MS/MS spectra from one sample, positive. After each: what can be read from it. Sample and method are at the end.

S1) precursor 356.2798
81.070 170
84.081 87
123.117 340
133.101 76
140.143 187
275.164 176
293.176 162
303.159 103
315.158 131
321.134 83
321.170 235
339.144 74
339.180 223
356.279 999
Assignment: Ion C20H38NO4+, likely [M+H]+ of C20H37NO4; structure open. RT = 496 s

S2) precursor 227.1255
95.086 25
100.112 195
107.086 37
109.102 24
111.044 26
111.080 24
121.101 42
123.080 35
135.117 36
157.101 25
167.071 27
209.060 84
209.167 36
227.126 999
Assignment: Tentative composition C10H20NaO4+. The call may need more than this one scan. RT = 499 s

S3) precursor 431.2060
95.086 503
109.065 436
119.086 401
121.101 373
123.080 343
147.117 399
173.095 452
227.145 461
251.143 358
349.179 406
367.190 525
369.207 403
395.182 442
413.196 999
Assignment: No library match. Formula: undetermined. Neutral losses: H2O to 413.196, CH2O2 + H2O to 367.190, C6H12O6 to 251.143. Small ions: 147.117 C11H15+, 123.080 C8H11O+, 121.101 C9H13+, 119.086 C9H11+, 109.065 C7H9O+, 95.086 C7H11+. RT = 501 s

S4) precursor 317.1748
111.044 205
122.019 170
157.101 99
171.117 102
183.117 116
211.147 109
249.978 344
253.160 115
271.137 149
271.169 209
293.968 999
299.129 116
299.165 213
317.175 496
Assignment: Ion formula C19H25O4+; adduct and structure open. RT = 501 s

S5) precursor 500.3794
79.054 21
99.081 57 C6H11O+
101.096 29
107.085 27
115.075 85 C6H11O2+
117.091 999 C6H13O2+
118.882 22
175.133 366 C9H19O3+
197.132 22
233.175 145 C12H25O4+
251.183 24
291.216 38
459.202 27
483.353 65 C24H51O9+ (NH3 lost)
Assignment: [M+NH4]+ of C24H50O9, probably PPG (8), CC(O)COC(C)COC(C)COC(C)COC(C)COC(C)COC(C)COC(C)CO. Estimated probability 0.77. RT = 503 s.
Structure candidates for C24H50O9 [M+NH4]+, most likely first: PPG (8), CC(O)COC(C)COC(C)COC(C)COC(C)COC(C)COC(C)COC(C)CO (77%); OCCCOCCCOCCCOCCCOCCCOCCCOCCCOCCCO (5%); CC(O)COC(C)COC(C)COC(C)COCC(C)OCC(C)OCC(C)OCC(C)O (4%); none of these (14%)

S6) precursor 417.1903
105.070 71 C8H9+
107.086 83 C8H11+
119.086 90 C9H11+
159.117 80 C12H15+
161.096 75 C11H13O+
183.117 88 C14H15+
353.173 110
355.188 74
357.167 75
371.185 113 C22H27O5+ (CH2O2 lost)
381.211 75
399.179 138
399.225 184
417.191 999 precursor
Assignment: Tentative composition C23H29O7+. Estimated probability 0.69. RT = 504 s

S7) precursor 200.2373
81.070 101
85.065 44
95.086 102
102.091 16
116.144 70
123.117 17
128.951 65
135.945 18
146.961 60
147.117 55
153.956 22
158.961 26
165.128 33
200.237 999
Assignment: Tentative composition C13H30N+. RT = 506 s

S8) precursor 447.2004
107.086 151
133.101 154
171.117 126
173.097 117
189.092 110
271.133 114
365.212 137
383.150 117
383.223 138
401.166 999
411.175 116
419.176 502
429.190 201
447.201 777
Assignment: Ion formula C24H31O8+; adduct and structure open. This scan alone may not settle the call. RT = 506 s

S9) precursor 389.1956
107.086 120 C8H11+
119.086 148 C9H11+
135.117 112 C10H15+
145.101 115 C11H13+
157.101 122 C12H13+
183.117 141 C14H15+
283.169 112 C19H23O2+
325.180 203 C21H25O3+ (CH2O2 + H2O lost)
325.216 114
329.176 135
343.190 243 C21H27O4+ (CH2O2 lost)
353.176 138 C22H25O4+ (2 H2O lost)
371.184 257
389.195 999 precursor
Assignment: Ion formula C22H29O6+; adduct and structure open. Estimated probability 0.98. RT = 506 s

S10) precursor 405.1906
95.086 124 C7H11+
145.101 117 C11H13+
169.102 122 C13H13+
185.134 110
281.154 110 C19H21O2+
295.171 121
323.163 108
341.175 240 C21H25O4+ (CH2O2 + H2O lost)
341.212 114
359.185 193 C21H27O5+ (CH2O2 lost)
369.170 175 C22H25O5+ (2 H2O lost)
369.208 103
387.176 254
405.194 999 precursor
Assignment: Ion formula C22H29O7+; adduct and structure open. Estimated probability 0.93. RT = 508 s

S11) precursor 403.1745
105.070 83 C8H9+
107.086 79 C8H11+
197.132 83 C15H17+
209.133 82 C16H17+
270.243 140
321.185 80
325.180 85
339.196 95
357.170 88
362.168 85
367.191 106
385.164 139
385.202 140
403.173 999 precursor
Assignment: Ion C20H28NaO7+, likely [M+Na]+ of C20H28O7; structure open. This scan alone may not settle the call. Estimated probability 0.87. RT = 512 s

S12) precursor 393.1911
121.101 389 C9H13+
150.027 349
171.117 319 C13H15+
185.133 328 C14H17+
269.154 384 C18H21O2+
287.164 375 C18H23O3+
297.150 362
311.166 404
329.176 507 C20H25O4+ (CH2O2 + H2O lost)
333.169 377 C19H25O5+ (C2H4O2 lost)
347.185 999 C20H27O5+ (CH2O2 lost)
357.170 610 C21H25O5+ (2 H2O lost)
375.178 817
393.195 910 precursor
Assignment: Ion C21H29O7+, likely [M+H]+ of C21H28O7; structure open. Estimated probability 0.82. RT = 515 s

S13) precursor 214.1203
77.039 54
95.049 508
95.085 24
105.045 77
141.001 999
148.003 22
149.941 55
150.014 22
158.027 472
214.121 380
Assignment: Ion formula C12H17NNaO+; adduct and structure open. This ion alone may not settle the call. Some main peaks are unassigned, so the spectrum may be mixed. RT = 519 s

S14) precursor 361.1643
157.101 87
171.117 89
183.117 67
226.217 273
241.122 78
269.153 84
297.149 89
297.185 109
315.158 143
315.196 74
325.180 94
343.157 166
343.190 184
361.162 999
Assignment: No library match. Formula: undetermined. Neutral losses: CH2O2 to 315.158, CH2O2 + H2O to 297.149. Small ions: 171.117 C13H15+, 157.101 C12H13+. RT = 522 s

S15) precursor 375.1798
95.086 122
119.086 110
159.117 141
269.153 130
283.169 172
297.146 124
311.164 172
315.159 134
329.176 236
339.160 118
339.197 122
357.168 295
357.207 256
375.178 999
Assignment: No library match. Formula: undetermined. Neutral losses: C2H4O2 to 315.159, CH2O2 + H2O to 311.164. Small ions: 159.117 C12H15+, 119.086 C9H11+, 95.086 C7H11+. RT = 531 s

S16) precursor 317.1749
107.086 186 C8H11+
157.101 169 C12H13+
171.117 161 C13H15+
183.117 185 C14H15+
197.133 173 C15H17+
211.148 169 C16H19+
225.164 142 C17H21+ (C2H4O4 lost)
253.158 177 C18H21O+ (CH2O2 + H2O lost)
257.153 211
271.170 421 C18H23O2+ (CH2O2 lost)
281.154 160 C19H21O2+ (2 H2O lost)
299.128 140
299.165 448 C19H23O3+ (H2O lost)
317.175 999 precursor
Assignment: Ion C19H25O4+, likely [M+H]+ of C19H24O4; structure open. Estimated probability 0.73. RT = 537 s

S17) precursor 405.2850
81.070 132 C6H9+
93.070 151 C7H9+
95.086 299 C7H11+
107.086 199 C8H11+
113.096 193 C7H13O+
119.086 137 C9H11+
121.101 235 C9H13+
139.112 202 C9H15O+
147.117 155 C11H15+
165.128 342 C11H17O+
277.217 999 C18H29O2+
295.227 278 C18H31O3+
351.255 175
369.265 176 C21H37O5+ (2 H2O lost)
Assignment: A weak lead: MG 18:1;O3, C21H40O7, [M+H]+. Estimated probability 0.52. RT = 539 s

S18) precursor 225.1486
81.070 31 C6H9+
95.085 27 C7H11+
105.070 22 C8H9+
109.065 36 C7H9O+
121.065 107 C8H9O+
121.101 28 C9H13+
147.044 73
147.117 59 C11H15+ (C2H6O3 lost)
149.096 102 C10H13O+ (C3H8O2 lost)
193.123 25 C12H17O2+ (CH4O lost)
197.153 24 C12H21O2+ (CO lost)
207.081 72
207.137 26 C13H19O2+ (H2O lost)
225.149 999 precursor
Assignment: Ion C13H21O3+, likely [M+H]+ of C13H20O3; structure open. This scan alone may not settle the call. Estimated probability 0.81. RT = 556 s

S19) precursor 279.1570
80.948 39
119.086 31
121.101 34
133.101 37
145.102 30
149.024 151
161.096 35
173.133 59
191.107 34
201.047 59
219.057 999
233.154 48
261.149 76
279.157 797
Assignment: Tentative composition C14H24NaO4+. This ion alone may not settle the call. RT = 559 s

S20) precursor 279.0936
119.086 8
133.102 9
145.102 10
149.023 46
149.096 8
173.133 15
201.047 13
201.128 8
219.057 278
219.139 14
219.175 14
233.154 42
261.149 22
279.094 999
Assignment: Ion formula C18H16OP+; adduct and structure open. RT = 566 s

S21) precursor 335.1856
95.086 150 C7H11+
107.086 177 C8H11+
119.086 153 C9H11+
145.101 138 C11H13+
159.117 182 C12H15+
173.133 148 C13H17+
257.154 348 C17H21O2+ (C2H6O3 lost)
271.170 202 C18H23O2+ (CH2O2 + H2O lost)
275.165 152 C17H23O3+ (C2H4O2 lost)
289.180 267 C18H25O3+ (CH2O2 lost)
294.241 999
299.165 163 C19H23O3+ (2 H2O lost)
317.176 274 C19H25O4+ (H2O lost)
335.184 718 precursor
Assignment: Ion formula C19H27O5+; adduct and structure open. Estimated probability 0.99. RT = 574 s

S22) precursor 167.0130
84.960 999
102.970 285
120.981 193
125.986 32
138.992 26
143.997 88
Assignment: Likely inorganic or metal-containing ion. Estimated probability 0.80. RT = 575 s

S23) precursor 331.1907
81.070 268 C6H9+
85.101 356 C6H13+
93.070 221 C7H9+
95.086 425 C7H11+
99.080 140 C6H11O+
113.096 500 C7H13O+
121.101 411 C9H13+
139.112 368 C9H15O+
147.117 202 C11H15+
165.128 240 C11H17O+
185.118 222 C10H17O3+
203.128 157 C10H19O4+
277.217 658
295.227 999
Assignment: Ion formula C20H27O4+; adduct and structure open. Estimated probability 0.99. RT = 577 s

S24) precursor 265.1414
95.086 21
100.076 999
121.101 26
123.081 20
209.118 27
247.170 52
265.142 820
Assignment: Ion formula C13H22NaO4+; adduct and structure open. This ion alone may not settle the call. RT = 578 s

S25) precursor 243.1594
81.070 166 C6H9+
91.054 104 C7H7+
105.070 136 C8H9+
107.086 52 C8H11+
119.086 123 C9H11+
121.101 79 C9H13+
123.117 154 C9H15+
133.101 69 C10H13+
147.117 849 C11H15+ (C2H8O4 lost)
157.101 160 C12H13+ (CH10O4 lost)
165.128 375 C11H17O+ (C2H6O3 lost)
175.112 210 C12H15O+ (CH8O3 lost)
193.123 128 C12H17O2+ (CH6O2 lost)
229.144 999 C12H21O4+ (CH2 lost)
Assignment: A weak lead: FA 12:2;O2 methyl ester, C13H22O4, [M+H]+. Estimated probability 0.55. RT = 579 s

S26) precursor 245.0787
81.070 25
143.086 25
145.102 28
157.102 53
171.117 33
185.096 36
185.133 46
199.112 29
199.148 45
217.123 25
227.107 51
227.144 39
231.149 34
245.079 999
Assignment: Tentative composition C12H14NaO4+. RT = 580 s

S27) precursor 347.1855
119.086 139 C9H11+
157.101 170 C12H13+
159.117 199 C12H15+
171.117 141 C13H15+
183.117 182 C14H15+
197.133 135 C15H17+
199.112 145 C14H15O+
255.175 296 C18H23O+ (C2H4O4 lost)
265.160 164 C19H21O+ (CH6O4 lost)
283.170 392 C19H23O2+ (CH2O2 + H2O lost)
301.178 416
311.164 140 C20H23O3+ (2 H2O lost)
329.175 341 C20H25O4+ (H2O lost)
347.185 999 precursor
Assignment: Ion C20H27O5+, likely [M+H]+ of C20H26O5; structure open. Estimated probability 0.85. RT = 583 s

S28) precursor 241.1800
81.070 231 C6H9+
91.054 134 C7H7+
93.070 194 C7H9+
95.086 270 C7H11+
97.065 230 C6H9O+
105.070 178 C8H9+
107.086 174 C8H11+
121.101 364 C9H13+
131.086 262 C10H11+
145.101 250 C11H13+ (C3H12O3 lost)
147.117 696 C11H15+ (C3H10O3 lost)
187.148 713 C14H19+ (3 H2O lost)
205.159 179 C14H21O+ (2 H2O lost)
223.170 999 C14H23O2+ (H2O lost)
Assignment: A weak lead: FA 14:2;O, C14H24O3, [M+H]+. Estimated probability 0.51. RT = 584 s

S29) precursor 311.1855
111.044 47 C6H7O2+
153.055 95 C8H9O3+
181.050 48 C9H9O4+
181.122 32
191.107 53 C12H15O2+
209.117 999 C12H17O3+
237.112 702 C13H17O4+ (C4H10O lost)
255.123 129 C13H19O5+ (C4H8 lost)
293.175 54 C17H25O4+ (H2O lost)
311.186 43 precursor
Assignment: Tentative composition C17H27O5+. Estimated probability 0.83. RT = 587 s

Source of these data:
Source given for the study: environmental samples
Instrument: Q Exactive
Method: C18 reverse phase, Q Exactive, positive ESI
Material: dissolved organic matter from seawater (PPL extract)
Extract: solid phase extraction (PPL), methanol
Study: Lab ETNP 2017 and 2018
